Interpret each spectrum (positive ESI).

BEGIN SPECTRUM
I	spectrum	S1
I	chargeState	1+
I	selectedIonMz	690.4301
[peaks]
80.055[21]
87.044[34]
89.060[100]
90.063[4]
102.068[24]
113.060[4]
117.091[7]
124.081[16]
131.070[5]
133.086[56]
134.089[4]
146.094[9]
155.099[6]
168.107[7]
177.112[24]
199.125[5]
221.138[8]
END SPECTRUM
Fragments with one fitting formula: 117.091 C6H13O2+, 89.060 C4H9O2+, 87.044 C4H7O2+. Retention time: 4.7 min.

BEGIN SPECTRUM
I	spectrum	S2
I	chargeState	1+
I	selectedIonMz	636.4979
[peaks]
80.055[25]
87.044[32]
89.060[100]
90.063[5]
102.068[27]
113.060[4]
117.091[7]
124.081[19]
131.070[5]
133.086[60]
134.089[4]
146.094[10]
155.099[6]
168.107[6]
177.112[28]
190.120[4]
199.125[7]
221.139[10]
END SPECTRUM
Fragments with one fitting formula: 117.091 C6H13O2+, 89.060 C4H9O2+, 87.044 C4H7O2+. Ranked ion formulas (unconfirmed): C34H71NO7P+, score 0.13. Retention time: 4.8 min.

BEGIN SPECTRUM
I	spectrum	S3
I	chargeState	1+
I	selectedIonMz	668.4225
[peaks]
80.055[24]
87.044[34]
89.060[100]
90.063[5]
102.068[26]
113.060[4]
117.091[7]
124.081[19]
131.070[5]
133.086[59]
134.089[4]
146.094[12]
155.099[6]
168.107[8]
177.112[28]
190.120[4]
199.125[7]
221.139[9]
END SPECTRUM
Fragments with one fitting formula: 131.070 C6H11O3+, 117.091 C6H13O2+, 89.060 C4H9O2+, 87.044 C4H7O2+. Retention time: 4.8 min.

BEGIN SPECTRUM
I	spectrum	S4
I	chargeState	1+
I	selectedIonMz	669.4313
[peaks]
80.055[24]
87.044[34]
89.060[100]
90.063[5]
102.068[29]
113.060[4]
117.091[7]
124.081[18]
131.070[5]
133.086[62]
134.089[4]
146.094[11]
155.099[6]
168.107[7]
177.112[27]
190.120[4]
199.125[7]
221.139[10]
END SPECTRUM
Fragments with one fitting formula: 131.070 C6H11O3+, 117.091 C6H13O2+, 89.060 C4H9O2+, 87.044 C4H7O2+. Retention time: 4.8 min.

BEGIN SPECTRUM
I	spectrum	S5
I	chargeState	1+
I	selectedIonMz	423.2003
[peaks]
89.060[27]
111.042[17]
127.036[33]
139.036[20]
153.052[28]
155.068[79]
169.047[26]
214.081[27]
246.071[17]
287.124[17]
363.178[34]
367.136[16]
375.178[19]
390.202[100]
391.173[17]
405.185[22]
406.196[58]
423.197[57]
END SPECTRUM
Precursor loses CH4O to 391.173, C2H4O2 to 363.178. Fragments with one fitting formula: 89.060 C4H9O2+. Ranked ion formulas (unconfirmed): C20H32NaO8+, score 0.09. Retention time: 4.9 min.

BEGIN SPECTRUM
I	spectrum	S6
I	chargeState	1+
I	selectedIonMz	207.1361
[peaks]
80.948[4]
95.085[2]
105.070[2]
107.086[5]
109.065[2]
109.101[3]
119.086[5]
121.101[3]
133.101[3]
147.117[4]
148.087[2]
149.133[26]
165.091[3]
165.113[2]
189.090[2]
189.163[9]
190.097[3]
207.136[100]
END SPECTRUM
Likely formula C11H20O2 ([M+Na]+, ion C11H20NaO2+). Another ion of the same compound would help confirm this. Retention time: 4.9 min.
Peaks:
207.136: precursor
149.133: C11H17+ loss of H3NaO2
147.117: C11H15+ loss of H5NaO2
121.101: C9H13+ loss of C2H7NaO2
119.086: C9H11+ loss of C2H9NaO2
109.101: C8H13+ loss of C3H7NaO2
109.065: C7H9O+ loss of C4H11NaO
107.086: C8H11+
105.070: C8H9+
95.085: C7H11+

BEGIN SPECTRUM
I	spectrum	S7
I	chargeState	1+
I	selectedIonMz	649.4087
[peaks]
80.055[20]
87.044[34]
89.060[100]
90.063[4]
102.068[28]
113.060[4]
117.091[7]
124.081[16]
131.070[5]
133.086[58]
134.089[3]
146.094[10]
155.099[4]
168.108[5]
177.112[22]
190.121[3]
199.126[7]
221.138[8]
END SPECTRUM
Fragments with one fitting formula: 117.091 C6H13O2+, 89.060 C4H9O2+, 87.044 C4H7O2+. Retention time: 4.9 min.

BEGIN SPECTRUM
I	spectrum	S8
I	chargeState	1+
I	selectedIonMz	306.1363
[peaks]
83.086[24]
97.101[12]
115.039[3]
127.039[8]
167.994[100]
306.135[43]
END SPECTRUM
Ion formula probably C17H24NS2+. Retention time: 5.0 min.
Peaks:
306.135: precursor
167.994: C7H6NS2+
97.101: C7H13+
83.086: C6H11+

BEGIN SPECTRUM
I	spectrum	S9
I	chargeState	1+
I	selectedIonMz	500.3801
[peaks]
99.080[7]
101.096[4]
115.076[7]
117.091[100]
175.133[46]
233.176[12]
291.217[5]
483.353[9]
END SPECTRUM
Likely PPG (8), CC(O)COC(C)COC(C)COC(C)COC(C)COC(C)COC(C)COC(C)CO (C24H50O9, [M+NH4]+). Retention time: 5.0 min.
Structure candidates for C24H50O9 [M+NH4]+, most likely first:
PPG (8), CC(O)COC(C)COC(C)COC(C)COC(C)COC(C)COC(C)COC(C)CO (0.77)
OCCCOCCCOCCCOCCCOCCCOCCCOCCCOCCCO (0.05)
CC(O)COC(C)COC(C)COC(C)COCC(C)OCC(C)OCC(C)OCC(C)O (0.04)
something else (0.14)
Peaks:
483.353: C24H51O9+ loss of NH3
233.176: C12H25O4+
175.133: C9H19O3+
117.091: C6H13O2+
115.076: C6H11O2+
99.080: C6H11O+

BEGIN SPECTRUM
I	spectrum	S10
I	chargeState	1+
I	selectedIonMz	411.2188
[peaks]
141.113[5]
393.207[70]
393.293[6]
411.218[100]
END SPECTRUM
Precursor loses H2O to 393.207. Ranked ion formulas (unconfirmed): C23H28FN4O2+, score 0.77; C26H27N4O+, score 0.22. Top candidate: [M+H]+ of C23H27FN4O2. Under C23H28FN4O2+: peaks explained: 393.207 C23H26FN4O+, 141.113 C6H13N4+. Retention time: 5.1 min.

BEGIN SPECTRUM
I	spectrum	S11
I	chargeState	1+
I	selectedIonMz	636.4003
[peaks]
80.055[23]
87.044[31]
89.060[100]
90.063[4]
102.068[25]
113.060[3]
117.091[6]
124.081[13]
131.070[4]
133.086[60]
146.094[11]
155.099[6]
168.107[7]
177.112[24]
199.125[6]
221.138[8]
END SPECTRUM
Fragments with one fitting formula: 89.060 C4H9O2+, 87.044 C4H7O2+. Ranked ion formulas (unconfirmed): C35H59NO7P+, score 0.10. Retention time: 5.1 min.

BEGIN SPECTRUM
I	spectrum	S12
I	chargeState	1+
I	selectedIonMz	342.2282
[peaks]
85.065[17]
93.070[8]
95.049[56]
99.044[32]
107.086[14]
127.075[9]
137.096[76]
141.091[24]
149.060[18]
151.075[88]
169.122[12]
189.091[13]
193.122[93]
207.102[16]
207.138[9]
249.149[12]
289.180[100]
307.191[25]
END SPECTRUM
Ion formula probably C18H32NO5+. Retention time: 5.1 min.
Peaks:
307.191: C18H27O4+ loss of H2O + NH3
289.180: C18H25O3+ loss of 2 H2O + NH3
249.149: C15H21O3+ loss of C3H11NO2
207.138: C13H19O2+
193.122: C12H17O2+
169.122: C10H17O2+
151.075: C9H11O2+
149.060: C9H9O2+
141.091: C8H13O2+
137.096: C9H13O+
127.075: C7H11O2+
107.086: C8H11+
99.044: C5H7O2+
95.049: C6H7O+
93.070: C7H9+
85.065: C5H9O+

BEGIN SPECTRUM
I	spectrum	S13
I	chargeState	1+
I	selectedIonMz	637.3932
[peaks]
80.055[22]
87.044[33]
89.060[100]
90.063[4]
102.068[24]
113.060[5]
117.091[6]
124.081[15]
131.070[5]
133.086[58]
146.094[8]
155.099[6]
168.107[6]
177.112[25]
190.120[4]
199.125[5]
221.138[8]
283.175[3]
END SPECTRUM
Fragments with one fitting formula: 89.060 C4H9O2+, 87.044 C4H7O2+. Retention time: 5.1 min.

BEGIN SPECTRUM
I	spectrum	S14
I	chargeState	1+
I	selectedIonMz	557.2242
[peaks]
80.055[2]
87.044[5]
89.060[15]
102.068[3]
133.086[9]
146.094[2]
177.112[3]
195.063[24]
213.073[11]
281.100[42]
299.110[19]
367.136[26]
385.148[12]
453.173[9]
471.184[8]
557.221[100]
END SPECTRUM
Likely CC(O)CC(=O)OC(C)CC(=O)OC(C)CC(=O)OC(C)CC(=O)OC(C)CC(=O)OC(C)CC(=O)O (C24H38O13, [M+Na]+). Retention time: 5.1 min.
Structure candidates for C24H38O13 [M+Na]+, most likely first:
CC(O)CC(=O)OC(C)CC(=O)OC(C)CC(=O)OC(C)CC(=O)OC(C)CC(=O)OC(C)CC(=O)O (0.78)
something else (0.22)
Peaks:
557.221: precursor
367.136: C16H24NaO8+
299.110: C12H20NaO7+
281.100: C12H18NaO6+
213.073: C8H14NaO5+
195.063: C8H12NaO4+
177.112: C8H17O4+
89.060: C4H9O2+
87.044: C4H7O2+

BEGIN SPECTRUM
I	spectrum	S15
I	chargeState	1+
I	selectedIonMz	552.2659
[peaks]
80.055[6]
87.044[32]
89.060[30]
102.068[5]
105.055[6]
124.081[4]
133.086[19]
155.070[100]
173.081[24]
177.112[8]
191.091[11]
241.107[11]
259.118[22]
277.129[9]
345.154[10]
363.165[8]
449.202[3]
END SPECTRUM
Likely CC(O)CC(=O)OC(C)CC(=O)OC(C)CC(=O)OC(C)CC(=O)OC(C)CC(=O)OC(C)CC(=O)O (C24H38O13, [M+NH4]+). Class: Carboxylic acids and derivatives. Retention time: 5.1 min.
Structure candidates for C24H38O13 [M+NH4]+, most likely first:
CC(O)CC(=O)OC(C)CC(=O)OC(C)CC(=O)OC(C)CC(=O)OC(C)CC(=O)OC(C)CC(=O)O (0.74)
something else (0.26)
Peaks:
363.165: C16H27O9+
345.154: C16H25O8+
277.129: C12H21O7+
259.118: C12H19O6+
241.107: C12H17O5+
191.091: C8H15O5+
177.112: C8H17O4+
173.081: C8H13O4+
155.070: C8H11O3+
105.055: C4H9O3+
89.060: C4H9O2+
87.044: C4H7O2+

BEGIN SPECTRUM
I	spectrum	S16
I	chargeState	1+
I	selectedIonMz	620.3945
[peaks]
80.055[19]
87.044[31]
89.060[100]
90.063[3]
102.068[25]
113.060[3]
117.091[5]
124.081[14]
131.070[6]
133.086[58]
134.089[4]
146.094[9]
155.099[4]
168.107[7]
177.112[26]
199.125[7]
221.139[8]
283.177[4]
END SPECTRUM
Fragments with one fitting formula: 131.070 C6H11O3+, 89.060 C4H9O2+, 87.044 C4H7O2+. Ranked ion formulas (unconfirmed): C31H59NO9P+, score 0.10. Retention time: 5.2 min.

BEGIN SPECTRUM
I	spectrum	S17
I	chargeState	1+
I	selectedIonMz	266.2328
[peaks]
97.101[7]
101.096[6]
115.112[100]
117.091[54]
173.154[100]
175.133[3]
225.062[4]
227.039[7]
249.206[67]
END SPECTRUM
Likely Tri(propylene glycol) butyl ether, CCCCOCC(C)OCC(C)OCC(C)O (C13H28O4, [M+NH4]+). Class: Organooxygen compounds. Retention time: 5.2 min.
Structure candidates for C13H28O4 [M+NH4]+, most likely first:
Tri(propylene glycol) butyl ether, CCCCOCC(C)OCC(C)OCC(C)O (0.71)
3-[3-(3-butoxypropoxy)propoxy]propan-1-ol, CCCCOCCCOCCCOCCCO (0.08)
something else (0.21)
Peaks:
249.206: C13H29O4+ loss of NH3
173.154: C10H21O2+ (piece *C(C)COC(C)COCCCC)
117.091: C6H13O2+ (piece *CC(C)OCC(C)O)
115.112: C7H15O+ (piece *C(C)COCCCC)
101.096: C6H13O+
97.101: C7H13+

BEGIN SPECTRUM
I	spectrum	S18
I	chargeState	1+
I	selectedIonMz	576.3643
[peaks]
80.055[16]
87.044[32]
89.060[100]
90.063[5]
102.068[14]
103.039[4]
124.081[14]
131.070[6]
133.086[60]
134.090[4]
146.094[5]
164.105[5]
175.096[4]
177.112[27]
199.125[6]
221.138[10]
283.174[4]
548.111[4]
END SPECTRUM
Fragments with one fitting formula: 131.070 C6H11O3+, 89.060 C4H9O2+, 87.044 C4H7O2+. Retention time: 5.3 min.

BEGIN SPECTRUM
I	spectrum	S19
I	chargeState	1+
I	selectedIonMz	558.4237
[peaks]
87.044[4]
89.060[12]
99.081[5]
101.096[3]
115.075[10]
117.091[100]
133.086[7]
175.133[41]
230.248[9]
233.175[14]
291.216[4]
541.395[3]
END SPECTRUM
[M+NH4]+ of C27H56O10; best candidate, uncertain: PPG (9), CC(O)COC(C)COC(C)COC(C)COC(C)COC(C)COC(C)COC(C)COC(C)CO. Class: Organooxygen compounds. Retention time: 5.3 min.
Structure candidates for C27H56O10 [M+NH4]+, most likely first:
PPG (9), CC(O)COC(C)COC(C)COC(C)COC(C)COC(C)COC(C)COC(C)COC(C)CO (0.66)
something else (0.34)
Peaks:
291.216: C15H31O5+
233.175: C12H25O4+
230.248: C14H32NO+
175.133: C9H19O3+
117.091: C6H13O2+
115.075: C6H11O2+
99.081: C6H11O+
89.060: C4H9O2+

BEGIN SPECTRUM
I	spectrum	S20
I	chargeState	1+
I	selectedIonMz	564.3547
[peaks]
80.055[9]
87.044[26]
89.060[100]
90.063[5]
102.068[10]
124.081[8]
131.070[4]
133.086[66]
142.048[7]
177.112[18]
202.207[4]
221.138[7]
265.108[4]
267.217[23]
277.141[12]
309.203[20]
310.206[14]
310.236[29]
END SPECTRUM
Fragments with one fitting formula: 89.060 C4H9O2+, 87.044 C4H7O2+. Retention time: 5.3 min.

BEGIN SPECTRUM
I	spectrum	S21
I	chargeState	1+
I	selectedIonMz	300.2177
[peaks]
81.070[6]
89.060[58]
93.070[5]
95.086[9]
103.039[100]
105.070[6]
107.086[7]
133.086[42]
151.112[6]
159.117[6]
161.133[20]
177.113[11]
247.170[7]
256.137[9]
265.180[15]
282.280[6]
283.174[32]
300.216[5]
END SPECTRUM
Ion formula probably C16H30NO4+. Retention time: 5.3 min.
Structure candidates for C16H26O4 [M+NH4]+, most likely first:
CC12CC(O)C3C(C)(C)C(O)CCC3(C)C1CC(=O)O2 (0.19)
CC12CCC3C(C)(C)C(O)CC(O)C3(C)C1CC(=O)O2 (0.13)
CC1(C)CCCC2(C)C1C(O)CC1(C)OC(=O)CC12O (0.07)
something else (0.61)
Peaks:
300.216: precursor
265.180: C16H25O3+ loss of H2O + NH3
247.170: C16H23O2+ loss of 2 H2O + NH3
161.133: C12H17+
159.117: C12H15+
151.112: C10H15O+
107.086: C8H11+
105.070: C8H9+
103.039: C4H7O3+
95.086: C7H11+
93.070: C7H9+
81.070: C6H9+

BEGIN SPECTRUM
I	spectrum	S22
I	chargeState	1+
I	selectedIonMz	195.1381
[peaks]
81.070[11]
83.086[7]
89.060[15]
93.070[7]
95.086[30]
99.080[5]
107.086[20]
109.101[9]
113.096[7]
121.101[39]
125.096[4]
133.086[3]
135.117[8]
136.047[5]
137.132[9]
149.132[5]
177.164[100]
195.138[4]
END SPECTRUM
Composition C12H19O2+; not identified further. Retention time: 5.3 min.
Peaks:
195.138: precursor
149.132: C11H17+ loss of CH2O2
137.132: C10H17+ loss of C2H2O2
135.117: C10H15+ loss of C2H4O2
125.096: C8H13O+ loss of C4H6O
121.101: C9H13+ loss of C3H6O2
113.096: C7H13O+ loss of C5H6O
109.101: C8H13+ loss of C4H6O2
107.086: C8H11+ loss of C4H8O2
99.080: C6H11O+ loss of C6H8O
95.086: C7H11+
93.070: C7H9+
83.086: C6H11+
81.070: C6H9+

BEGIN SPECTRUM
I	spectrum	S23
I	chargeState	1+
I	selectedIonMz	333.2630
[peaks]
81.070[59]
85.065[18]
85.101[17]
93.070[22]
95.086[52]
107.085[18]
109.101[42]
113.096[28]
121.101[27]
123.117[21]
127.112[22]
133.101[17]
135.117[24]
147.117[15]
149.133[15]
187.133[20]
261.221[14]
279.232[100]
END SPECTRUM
Likely formula C18H36O5 ([M+H]+, ion C18H37O5+). Class: Fatty Acyls. Retention time: 5.4 min.
Structure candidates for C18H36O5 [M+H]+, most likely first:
9,11,12-trihydroxyoctadecanoic acid, CCCCCCC(O)C(O)CC(O)CCCCCCCC(=O)O (0.09)
10,11,12-trihydroxyoctadecanoic acid, CCCCCCC(O)C(O)C(O)CCCCCCCCC(=O)O (0.06)
9,10,12-trihydroxyoctadecanoic acid, CCCCCCC(O)CC(O)C(O)CCCCCCCC(=O)O (0.05)
something else (0.80)
Peaks:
279.232: C18H31O2+ loss of 3 H2O
261.221: C18H29O+ loss of H8O4
187.133: C10H19O3+
149.133: C11H17+
147.117: C11H15+
135.117: C10H15+
127.112: C8H15O+
123.117: C9H15+
121.101: C9H13+
113.096: C7H13O+
109.101: C8H13+
107.085: C8H11+
95.086: C7H11+
93.070: C7H9+
85.101: C6H13+
85.065: C5H9O+
81.070: C6H9+

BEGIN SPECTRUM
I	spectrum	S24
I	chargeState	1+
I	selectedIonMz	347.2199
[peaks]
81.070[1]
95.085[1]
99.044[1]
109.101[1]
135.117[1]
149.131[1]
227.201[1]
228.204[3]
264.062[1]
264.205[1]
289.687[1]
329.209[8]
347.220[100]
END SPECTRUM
Ion formula probably C19H32NaO4+. Retention time: 5.4 min.
Peaks:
347.220: precursor
329.209: C19H30NaO3+ loss of H2O
227.201: C14H27O2+
135.117: C10H15+
109.101: C8H13+
99.044: C5H7O2+
95.085: C7H11+
81.070: C6H9+

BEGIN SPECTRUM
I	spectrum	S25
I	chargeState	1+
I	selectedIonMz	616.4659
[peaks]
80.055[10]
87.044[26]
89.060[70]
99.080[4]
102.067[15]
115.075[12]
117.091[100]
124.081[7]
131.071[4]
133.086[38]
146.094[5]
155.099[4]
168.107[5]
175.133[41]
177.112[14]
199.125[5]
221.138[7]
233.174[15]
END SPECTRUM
Likely PPG (10), CC(O)COC(C)COC(C)COC(C)COC(C)COC(C)COC(C)COC(C)COC(C)COC(C)CO or a close isomer (C30H62O11, [M+NH4]+). Class: Organooxygen compounds. Retention time: 5.5 min.
Structure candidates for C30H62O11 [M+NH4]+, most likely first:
PPG (10), CC(O)COC(C)COC(C)COC(C)COC(C)COC(C)COC(C)COC(C)COC(C)COC(C)CO (0.46)
CC(O)COC(C)COC(C)COC(C)COC(C)COCC(C)OCC(C)OCC(C)OCC(C)OCC(C)O (0.05)
something else (0.49)
Peaks:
233.174: C12H25O4+
221.138: C10H21O5+
177.112: C8H17O4+
175.133: C9H19O3+
117.091: C6H13O2+
115.075: C6H11O2+
99.080: C6H11O+
89.060: C4H9O2+
87.044: C4H7O2+

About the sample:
MS platform: Q Exactive
Study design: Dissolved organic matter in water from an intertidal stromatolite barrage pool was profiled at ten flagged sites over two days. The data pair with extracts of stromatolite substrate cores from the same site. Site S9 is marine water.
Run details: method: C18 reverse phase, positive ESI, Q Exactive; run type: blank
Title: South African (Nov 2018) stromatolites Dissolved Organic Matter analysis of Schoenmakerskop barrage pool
